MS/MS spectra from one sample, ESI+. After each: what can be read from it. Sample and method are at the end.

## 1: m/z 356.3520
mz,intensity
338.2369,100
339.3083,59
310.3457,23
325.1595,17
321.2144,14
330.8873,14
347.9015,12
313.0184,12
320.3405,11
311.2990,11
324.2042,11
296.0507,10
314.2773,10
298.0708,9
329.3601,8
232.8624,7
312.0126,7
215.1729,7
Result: Best ion formula, uncertain: C22H46NO2+. This scan alone may not settle the call. Much of the strong signal is not assigned to this ion. Elutes at 2.1 min.

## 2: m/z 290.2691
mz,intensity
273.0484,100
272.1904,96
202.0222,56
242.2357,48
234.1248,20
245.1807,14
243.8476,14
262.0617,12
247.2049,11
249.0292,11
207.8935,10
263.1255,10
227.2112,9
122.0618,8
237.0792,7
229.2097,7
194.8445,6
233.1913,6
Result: Best ion formula, uncertain: C16H36NO3+. This scan alone may not settle the call. Much of the strong signal is not assigned to this ion. Elutes at 2.2 min.

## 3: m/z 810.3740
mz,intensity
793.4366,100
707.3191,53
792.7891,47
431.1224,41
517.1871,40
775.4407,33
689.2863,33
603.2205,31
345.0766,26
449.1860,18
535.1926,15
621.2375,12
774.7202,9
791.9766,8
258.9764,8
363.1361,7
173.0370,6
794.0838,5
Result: Best ion formula, uncertain: C36H60NO19+. This scan alone may not settle the call. Elutes at 2.4 min.

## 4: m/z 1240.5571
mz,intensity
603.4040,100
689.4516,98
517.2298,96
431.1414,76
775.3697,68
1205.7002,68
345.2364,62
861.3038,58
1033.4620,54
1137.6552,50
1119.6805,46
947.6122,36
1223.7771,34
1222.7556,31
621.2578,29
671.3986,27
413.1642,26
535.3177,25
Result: Ion formula C56H90NO29+; adduct and structure open. This scan alone may not settle the call. Much of the strong signal is not assigned to this ion. Elutes at 2.4 min.

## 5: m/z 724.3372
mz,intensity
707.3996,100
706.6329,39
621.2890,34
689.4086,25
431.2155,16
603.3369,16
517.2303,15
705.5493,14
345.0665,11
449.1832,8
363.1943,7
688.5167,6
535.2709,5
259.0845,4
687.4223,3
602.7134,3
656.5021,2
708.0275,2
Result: Ion formula C32H54NO17+; adduct and structure open. This scan alone may not settle the call. Much of the strong signal is not assigned to this ion. Elutes at 2.4 min.

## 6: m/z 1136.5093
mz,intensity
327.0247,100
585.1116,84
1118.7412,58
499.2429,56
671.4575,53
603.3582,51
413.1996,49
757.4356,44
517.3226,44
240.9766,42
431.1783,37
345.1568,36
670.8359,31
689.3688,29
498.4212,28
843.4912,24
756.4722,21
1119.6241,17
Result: Best ion formula, uncertain: C52H82NO26+. This ion alone may not settle the call. Elutes at 2.5 min.

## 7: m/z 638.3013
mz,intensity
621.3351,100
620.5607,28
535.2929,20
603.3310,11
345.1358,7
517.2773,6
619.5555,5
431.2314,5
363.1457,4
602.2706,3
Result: Ion formula C28H48NO15+; adduct and structure open. This scan alone may not settle the call. Much of the strong signal is not assigned to this ion. Elutes at 2.5 min.

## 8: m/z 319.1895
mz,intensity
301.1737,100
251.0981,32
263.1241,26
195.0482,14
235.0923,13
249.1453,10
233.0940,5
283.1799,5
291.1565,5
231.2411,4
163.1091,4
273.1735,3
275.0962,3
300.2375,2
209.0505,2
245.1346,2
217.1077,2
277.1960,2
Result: Ion formula C19H27O4+; adduct and structure open. This scan alone may not settle the call. Much of the strong signal is not assigned to this ion. Elutes at 2.5 min.

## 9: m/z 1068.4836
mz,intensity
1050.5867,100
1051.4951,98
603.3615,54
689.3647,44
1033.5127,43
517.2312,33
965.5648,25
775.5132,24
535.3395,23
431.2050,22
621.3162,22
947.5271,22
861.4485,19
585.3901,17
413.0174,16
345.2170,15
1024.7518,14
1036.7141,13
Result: Best ion formula, uncertain: C48H78NO25+. This scan alone may not settle the call. Elutes at 2.5 min.

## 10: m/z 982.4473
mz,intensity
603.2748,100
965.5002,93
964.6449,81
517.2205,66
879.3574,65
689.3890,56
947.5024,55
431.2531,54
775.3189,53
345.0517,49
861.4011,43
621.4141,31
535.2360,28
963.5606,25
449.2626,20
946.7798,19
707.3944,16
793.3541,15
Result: Best ion formula, uncertain: C44H72NO23+. This scan alone may not settle the call. Elutes at 2.5 min.

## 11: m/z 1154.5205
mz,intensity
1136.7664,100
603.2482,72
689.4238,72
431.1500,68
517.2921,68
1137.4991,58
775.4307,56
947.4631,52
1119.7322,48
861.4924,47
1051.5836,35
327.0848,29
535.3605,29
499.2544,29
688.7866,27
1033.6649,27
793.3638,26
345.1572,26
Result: Best ion formula, uncertain: C52H84NO27+. This scan alone may not settle the call. Elutes at 2.5 min.

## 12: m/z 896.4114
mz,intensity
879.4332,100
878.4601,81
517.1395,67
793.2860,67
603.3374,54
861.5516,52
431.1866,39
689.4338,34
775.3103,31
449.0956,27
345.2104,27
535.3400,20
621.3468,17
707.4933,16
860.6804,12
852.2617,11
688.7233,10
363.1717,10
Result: Best ion formula, uncertain: C40H66NO21+. This scan alone may not settle the call. Elutes at 2.5 min.

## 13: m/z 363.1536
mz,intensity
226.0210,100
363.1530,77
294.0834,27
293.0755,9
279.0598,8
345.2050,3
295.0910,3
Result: Ranked ion formulas (unconfirmed): C18H23N2O6+ (score 0.87, explains 94%). The first would be C18H22N2O6 as [M+H]+. Under C18H23N2O6+: assigned ions: 293.0755 C13H13N2O6+, 279.0598 C12H11N2O6+. Elutes at 2.5 min.

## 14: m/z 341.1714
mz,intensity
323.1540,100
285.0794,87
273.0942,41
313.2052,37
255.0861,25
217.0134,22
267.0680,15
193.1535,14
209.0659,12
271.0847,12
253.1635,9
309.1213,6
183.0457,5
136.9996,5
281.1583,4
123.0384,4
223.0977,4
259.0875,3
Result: Ion formula C19H26NaO4+; adduct and structure open. This ion alone may not settle the call. Much of the strong signal is not assigned to this ion. Elutes at 2.6 min.

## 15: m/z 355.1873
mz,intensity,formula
231.0623,100,C11H12NaO4+
299.1248,78,C16H20NaO4+ loss of C4H8
355.1895,46,C20H28NaO4+ (precursor)
327.1923,19,C19H28NaO3+ loss of CO
287.1249,17,C15H20NaO4+ loss of C5H8
285.1092,14,C15H18NaO4+ loss of C5H10
267.1198,11,
223.0937,10,C10H16NaO4+
179.0335,8,C9H7O4+
193.0833,7,C9H14NaO3+
123.0412,6,C5H8NaO2+
181.0832,6,C8H14NaO3+
271.1298,5,C15H20NaO3+ loss of C5H8O
209.0779,4,C9H14NaO4+
337.1789,4,
183.0625,4,C7H12NaO4+
269.1151,4,
286.1169,3,
Result: Best ion formula, uncertain: C20H28NaO4+. Elutes at 2.6 min.
Ranked candidates for C20H28O4 [M+Na]+: CCC(C)C(=O)C1=C(O)C(=O)C(CC=C(C)C)(CC=C(C)C)C1=O, p=0.11; CC(C)=CCC1(CC=C(C)C)C(=O)C=C(O)C(C(=O)C(C)C)=C1O, p=0.06; something else, p=0.83

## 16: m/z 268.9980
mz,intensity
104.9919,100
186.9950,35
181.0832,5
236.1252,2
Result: Probably not a sample metabolite as such: salt cluster ion, C6H9O6Na4+. This scan alone may not settle the call. Elutes at 2.6 min.

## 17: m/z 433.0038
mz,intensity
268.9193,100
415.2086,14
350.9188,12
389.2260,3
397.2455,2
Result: Probably not a sample metabolite as such: salt cluster ion, C10H15O10Na6+. This scan alone may not settle the call. Elutes at 2.6 min.

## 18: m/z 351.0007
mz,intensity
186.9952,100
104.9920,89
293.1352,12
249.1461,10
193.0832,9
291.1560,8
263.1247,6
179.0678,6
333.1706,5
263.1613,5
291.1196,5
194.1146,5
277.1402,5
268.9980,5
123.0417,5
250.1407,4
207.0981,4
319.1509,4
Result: Probably not a sample metabolite as such: salt cluster ion, C8H12O8Na5+. Elutes at 2.6 min.

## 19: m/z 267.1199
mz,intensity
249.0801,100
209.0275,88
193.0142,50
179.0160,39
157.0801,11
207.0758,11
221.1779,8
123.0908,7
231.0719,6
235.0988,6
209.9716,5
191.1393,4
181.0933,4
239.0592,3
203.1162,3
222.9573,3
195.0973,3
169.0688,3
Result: Best ion formula, uncertain: C12H20NaO5+. This scan alone may not settle the call. Much of the strong signal is not assigned to this ion. Elutes at 2.6 min.

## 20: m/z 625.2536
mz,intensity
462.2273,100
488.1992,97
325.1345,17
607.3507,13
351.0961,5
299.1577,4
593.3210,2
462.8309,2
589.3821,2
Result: Ion formula C36H37N2O8+; adduct and structure open. This scan alone may not settle the call. Elutes at 2.7 min.

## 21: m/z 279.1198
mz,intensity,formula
261.1093,100,C13H18NaO4+ loss of H2O
221.1255,21,
205.0361,20,
191.0942,17,
219.0553,15,
243.1433,9,
222.9752,8,
233.1129,7,
251.1264,6,
247.0974,6,
262.1348,5,
235.1849,5,
260.1750,5,
237.0998,4,
215.1660,4,
147.1082,3,
179.1359,3,
135.0597,3,
Result: Best ion formula, uncertain: C13H20NaO5+. This scan alone may not settle the call. Elutes at 2.7 min.

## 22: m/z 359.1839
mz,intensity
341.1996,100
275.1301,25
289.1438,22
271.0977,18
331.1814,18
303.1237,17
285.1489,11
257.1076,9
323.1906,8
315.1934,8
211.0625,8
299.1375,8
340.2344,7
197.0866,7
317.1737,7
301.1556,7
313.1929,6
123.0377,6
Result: Best ion formula, uncertain: C21H27O5+. Much of the strong signal is not assigned to this ion. Elutes at 2.7 min.

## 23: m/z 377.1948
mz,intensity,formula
377.1928,100,C21H29O6+ (precursor)
359.1840,29,C21H27O5+ loss of H2O
240.0365,18,
341.1740,18,C21H25O4+ loss of 2 H2O
331.1897,17,C20H27O4+ loss of CH2O2
275.1274,17,C16H19O4+
343.1900,11,
303.1220,11,C17H19O5+ loss of C4H10O
233.1168,9,C14H17O3+
257.1168,9,C16H17O3+
289.1431,7,C17H21O4+ loss of C4H8O2
313.1793,7,C20H25O3+ loss of CH2O2 + H2O
285.1112,5,
247.1323,4,C15H19O3+
323.1640,4,C21H23O3+ loss of 3 H2O
293.1378,4,C16H21O5+ loss of C5H8O
317.1744,4,C19H25O4+ loss of C2H4O2
308.0990,4,
Result: Ion C21H29O6+, likely [M+H]+ of C21H28O6; structure open. Elutes at 2.8 min.

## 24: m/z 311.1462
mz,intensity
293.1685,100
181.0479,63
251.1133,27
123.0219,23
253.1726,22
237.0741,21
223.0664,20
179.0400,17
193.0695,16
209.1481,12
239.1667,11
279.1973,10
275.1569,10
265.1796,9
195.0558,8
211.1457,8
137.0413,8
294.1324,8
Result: Best ion formula, uncertain: C14H24NaO6+. This scan alone may not settle the call. Much of the strong signal is not assigned to this ion. Elutes at 2.8 min.

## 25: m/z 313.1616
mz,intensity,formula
313.1611,100,C14H26NaO6+ (precursor)
181.0833,55,C8H14NaO3+
183.0625,22,C7H12NaO4+
195.0989,10,C9H16NaO3+
255.1201,9,C11H20NaO5+ loss of C3H6O
123.0414,7,C5H8NaO2+
138.0649,7,
137.0571,3,C6H10NaO2+
283.1148,2,
95.0462,1,
Result: Ion C14H26NaO6+, likely [M+Na]+ of C14H26O6; structure open. Elutes at 2.8 min.

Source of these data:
Source given for the study: soil microbial community
Mass spectrometer: LTQ Orbitrap Velos Pro
Time: 180 min after wet-up
Treatment: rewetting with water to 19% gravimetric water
Material: arid grassland soil
Method: LC-MS/MS positive mode, reversed-phase lipidomics
Study: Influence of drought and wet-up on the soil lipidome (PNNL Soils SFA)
